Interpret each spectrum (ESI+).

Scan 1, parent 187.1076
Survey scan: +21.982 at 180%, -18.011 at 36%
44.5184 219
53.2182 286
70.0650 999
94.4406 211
Likely formula C8H14N2O3 ([M+H]+, ion C8H15N2O3+). This scan alone may not settle the call. (p = 0.73). Retention time: 19.1 min. CE 50.
Peaks: 70.0650: C4H8N+

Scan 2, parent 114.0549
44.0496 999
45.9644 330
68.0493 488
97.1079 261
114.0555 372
Likely formula C5H7NO2 ([M+H]+, ion C5H8NO2+). (p = 0.75) The spectrum may be mixed. Retention time: 19.1 min. CE 50.
Structure candidates, most likely first: 1-Pyrroline-5-carboxylic acid, O=C(O)C1CCC=N1 as [M+H]+: 7% | 4-hydroxyproline, O=C(O)C1CC(O)CN1 as [M+H-H2O]+: 4% | none of these: 89%
Peaks: 114.0555: precursor | 68.0493: C4H6N+ | 44.0496: C2H6N+

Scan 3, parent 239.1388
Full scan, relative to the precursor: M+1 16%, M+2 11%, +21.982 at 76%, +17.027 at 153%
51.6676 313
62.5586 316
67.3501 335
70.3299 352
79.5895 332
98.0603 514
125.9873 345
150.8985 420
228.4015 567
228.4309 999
Ion formula probably C12H19N2O3+. Some main peaks are unassigned, so the spectrum may be mixed. Retention time: 19.1 min. CE 50.

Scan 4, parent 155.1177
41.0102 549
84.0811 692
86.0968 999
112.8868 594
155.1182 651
Likely formula C8H14N2O ([M+H]+, ion C8H15N2O+). (p = 0.78) The spectrum may be mixed. Retention time: 19.1 min. CE 50.
Peaks: 155.1182: precursor | 86.0968: C5H12N+ | 84.0811: C5H10N+

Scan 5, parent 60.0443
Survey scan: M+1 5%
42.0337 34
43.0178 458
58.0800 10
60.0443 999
Ion formula C2H6NO+; adduct and structure open. Possibly formed in the source. (p = 0.99). Retention time: 19.1 min. CE 50.
Peaks: 60.0443: precursor | 43.0178: C2H3O+ | 42.0337: C2H4N+

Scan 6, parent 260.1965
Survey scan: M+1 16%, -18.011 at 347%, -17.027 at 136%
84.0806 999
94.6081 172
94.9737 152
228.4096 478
Likely formula C12H25N3O3 ([M+H]+, ion C12H26N3O3+). Class: Carboxylic acids and derivatives. This scan alone may not settle the call. (p = 0.90). Retention time: 19.1 min. CE 50.
Structure candidates for C12H25N3O3 [M+H]+, most likely first: leucyllysine, CC(C)CC(N)C(=O)NC(CCCCN)C(=O)O: 9% | 2-amino-6-[(2-amino-4-methylpentanoyl)amino]hexanoic acid, CC(C)CC(N)C(=O)NCCCCC(N)C(=O)O: 5% | none of these: 86%
Peaks: 84.0806: C5H10N+

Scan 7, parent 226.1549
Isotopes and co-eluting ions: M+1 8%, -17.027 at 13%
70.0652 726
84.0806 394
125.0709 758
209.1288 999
Likely formula C11H19N3O2 ([M+H]+, ion C11H20N3O2+). Class: Carboxylic acids and derivatives. (p = 0.82). Retention time: 19.1 min. CE 50.
Structure candidates for C11H19N3O2 [M+H]+, most likely first: NCCCCC1NC(=O)C2CCCN2C1=O: 30% | none of these: 70%
Peaks: 209.1288: C11H17N2O2+ | 125.0709: C6H9N2O+ | 84.0806: C5H10N+ | 70.0652: C4H8N+

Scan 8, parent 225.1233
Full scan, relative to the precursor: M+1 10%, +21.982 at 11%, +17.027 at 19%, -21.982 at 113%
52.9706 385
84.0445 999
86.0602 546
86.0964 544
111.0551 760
Ion formula probably C11H17N2O3+. (p = 0.89). Retention time: 19.1 min. CE 50.
Peaks: 111.0551: C5H7N2O+ | 86.0964: C5H12N+ | 86.0602: C4H8NO+ | 84.0445: C4H6NO+

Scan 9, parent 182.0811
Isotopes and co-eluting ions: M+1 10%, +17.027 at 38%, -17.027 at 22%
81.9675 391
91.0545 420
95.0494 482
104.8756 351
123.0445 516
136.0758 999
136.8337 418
[M+H]+ of C9H11NO3; best candidate, uncertain: Tyrosine, NC(Cc1ccc(O)cc1)C(=O)O. (p = 0.52). Retention time: 19.1 min. CE 50.
Structure candidates for C9H11NO3 [M+H]+, most likely first: Tyrosine, NC(Cc1ccc(O)cc1)C(=O)O: 52% | none of these: 48%
Peaks: 136.0758: C8H10NO+ | 123.0445: C7H7O2+ | 95.0494: C6H7O+ | 91.0545: C7H7+

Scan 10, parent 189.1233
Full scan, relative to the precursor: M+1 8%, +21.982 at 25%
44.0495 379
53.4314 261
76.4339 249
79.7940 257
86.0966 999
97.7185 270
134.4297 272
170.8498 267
Likely formula C8H16N2O3 ([M+H]+, ion C8H17N2O3+). Some main peaks are unassigned, so the spectrum may be mixed. Retention time: 19.2 min. CE 50.

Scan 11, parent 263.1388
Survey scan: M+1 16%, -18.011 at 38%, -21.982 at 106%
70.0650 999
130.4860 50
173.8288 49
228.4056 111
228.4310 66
Likely formula C14H18N2O3 ([M+H]+, ion C14H19N2O3+). This scan alone may not settle the call. (p = 0.91). Retention time: 19.2 min. CE 50.
Structure candidates for C14H18N2O3 [M+H]+, most likely first: Prolylyphenylalanine, O=C(O)C(Cc1ccccc1)NC(=O)C1CCCN1: 29% | none of these: 71%
Peaks: 70.0650: C4H8N+

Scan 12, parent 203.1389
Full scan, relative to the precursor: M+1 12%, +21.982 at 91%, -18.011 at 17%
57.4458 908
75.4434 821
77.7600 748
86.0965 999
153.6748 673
Ion formula C9H19N2O3+; adduct and structure open. This scan alone may not settle the call. Some main peaks are unassigned, so the spectrum may be mixed. Retention time: 19.2 min. CE 50.

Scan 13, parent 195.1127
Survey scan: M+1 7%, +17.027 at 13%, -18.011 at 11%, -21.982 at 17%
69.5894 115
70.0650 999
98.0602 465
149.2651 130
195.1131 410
Tentatively O=C1C2CCCN2C(=O)C2CCCN12 or a related isomer (C10H14N2O2, [M+H]+). (p = 0.52). Retention time: 19.2 min. CE 50.
Structure candidates for C10H14N2O2 [M+H]+, most likely first: O=C1C2CCCN2C(=O)C2CCCN12: 29% | none of these: 71%
Peaks: 195.1131: precursor | 98.0602: C5H8NO+ | 70.0650: C4H8N+

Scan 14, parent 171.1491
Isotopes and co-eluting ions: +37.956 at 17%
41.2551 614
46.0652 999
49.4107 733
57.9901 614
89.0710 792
Likely formula C9H18N2O ([M+H]+, ion C9H19N2O+). Some main peaks are unassigned, so the spectrum may be mixed. Retention time: 19.2 min. CE 50.

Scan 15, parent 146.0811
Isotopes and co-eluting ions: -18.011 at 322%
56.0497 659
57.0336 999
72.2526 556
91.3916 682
Ion formula C6H12NO3+; adduct and structure open. (p = 0.98). Retention time: 19.2 min. CE 50.
Peaks: 57.0336: C3H5O+ | 56.0497: C3H6N+

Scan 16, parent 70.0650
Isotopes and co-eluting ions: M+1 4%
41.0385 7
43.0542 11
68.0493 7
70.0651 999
Ion formula C4H8N+; adduct and structure open. (p = 0.99). Retention time: 19.2 min. CE 50.
Peaks: 70.0651: precursor | 43.0542: C3H7+ | 41.0385: C3H5+

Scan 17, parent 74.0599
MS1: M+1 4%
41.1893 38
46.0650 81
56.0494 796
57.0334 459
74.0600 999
Likely formula C3H7NO ([M+H]+, ion C3H8NO+). (p = 0.89). Retention time: 19.2 min. CE 50.
Structure candidates for C3H7NO [M+H]+, most likely first: Aminoacetone, CC(=O)CN: 39% | Propanamide, CCC(N)=O: 9% | 2-aminoprop-2-en-1-ol, C=C(N)CO: 3% | none of these: 49%
Peaks: 74.0600: precursor | 57.0334: C3H5O+ | 56.0494: C3H6N+ | 46.0650: C2H8N+

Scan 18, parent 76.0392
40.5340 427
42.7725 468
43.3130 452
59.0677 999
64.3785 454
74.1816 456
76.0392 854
Ion formula probably C2H6NO2+. This scan alone may not settle the call. Some main peaks are unassigned, so the spectrum may be mixed. Retention time: 19.2 min. CE 50.

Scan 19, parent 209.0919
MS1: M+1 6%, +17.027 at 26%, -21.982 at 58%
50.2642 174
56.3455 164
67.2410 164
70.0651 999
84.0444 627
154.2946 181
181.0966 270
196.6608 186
Ion formula C10H13N2O3+; adduct and structure open. (p = 1.00). Retention time: 19.2 min. CE 50.
Structure candidates, most likely first: 1,7-diazatricyclo[7.3.0.03,7]dodecane-2,6,8-trione, O=C1C2CCC(=O)N2C(=O)C2CCCN12 as [M+H]+: 21% | Cyclo(Pro-Glu), O=C(O)CCC1NC(=O)C2CCCN2C1=O as [M+H-H2O]+: 10% | PyroGlu-Pro, O=C1CCC(C(=O)N2CCCC2C(=O)O)N1 as [M+H-H2O]+: 6% | none of these: 63%
Peaks: 181.0966: C9H13N2O2+ | 84.0444: C4H6NO+ | 70.0651: C4H8N+

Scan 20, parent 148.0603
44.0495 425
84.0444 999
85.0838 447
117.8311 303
Likely formula C5H9NO4 ([M+H]+, ion C5H10NO4+). (p = 0.83) The spectrum may be mixed. Retention time: 19.2 min. CE 50.
Structure candidates for C5H9NO4 [M+H]+, most likely first: glutamic acid, NC(CCC(=O)O)C(=O)O: 43% | 4-Hydroxyglutamate semialdehyde, NC(CC(O)C=O)C(=O)O: 3% | none of these: 54%
Peaks: 84.0444: C4H6NO+ | 44.0495: C2H6N+

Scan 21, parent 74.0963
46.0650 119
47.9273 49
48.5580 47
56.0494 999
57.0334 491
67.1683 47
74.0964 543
Ion formula probably C4H12N+. The spectrum may be mixed. Retention time: 19.2 min. CE 50.

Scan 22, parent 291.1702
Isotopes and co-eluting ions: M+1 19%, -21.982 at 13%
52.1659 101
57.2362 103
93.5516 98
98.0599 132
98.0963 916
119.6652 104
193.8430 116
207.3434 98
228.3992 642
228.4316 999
Likely formula C16H22N2O3 ([M+H]+, ion C16H23N2O3+). Some main peaks are unassigned, so the spectrum may be mixed. Retention time: 19.2 min. CE 50.

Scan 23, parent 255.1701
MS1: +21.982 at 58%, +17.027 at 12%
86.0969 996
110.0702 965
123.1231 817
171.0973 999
Ion formula probably C13H23N2O3+. This scan alone may not settle the call. Some main peaks are unassigned, so the spectrum may be mixed. Retention time: 19.2 min. CE 50.

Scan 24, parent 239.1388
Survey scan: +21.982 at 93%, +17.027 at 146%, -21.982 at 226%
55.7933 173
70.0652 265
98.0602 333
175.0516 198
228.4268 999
Likely formula C12H18N2O3 ([M+H]+, ion C12H19N2O3+). Some main peaks are unassigned, so the spectrum may be mixed. Retention time: 19.2 min. CE 50.

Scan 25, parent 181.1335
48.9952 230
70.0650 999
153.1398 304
Likely formula C10H16N2O ([M+H]+, ion C10H17N2O+). This scan alone may not settle the call. (p = 0.74) The spectrum may be mixed. Retention time: 19.2 min. CE 50.
Structure candidates for C10H16N2O [M+H]+, most likely first: Smipine, O=CN1CCCCC1C1=NCCC1: 14% | 2-(3,4-dihydro-2H-pyrrol-4-yl)piperidine-1-carbaldehyde, O=CN1CCCCC1C1C=NCC1: 6% | none of these: 80%
Peaks: 70.0650: C4H8N+

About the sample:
Source: Escherichia coli
MS platform: Thermo Orbitrap Exploris 240
Time: 4 h
Dose: 4x MIC
Strain: clinical isolate
Material: culture supernatant
Title: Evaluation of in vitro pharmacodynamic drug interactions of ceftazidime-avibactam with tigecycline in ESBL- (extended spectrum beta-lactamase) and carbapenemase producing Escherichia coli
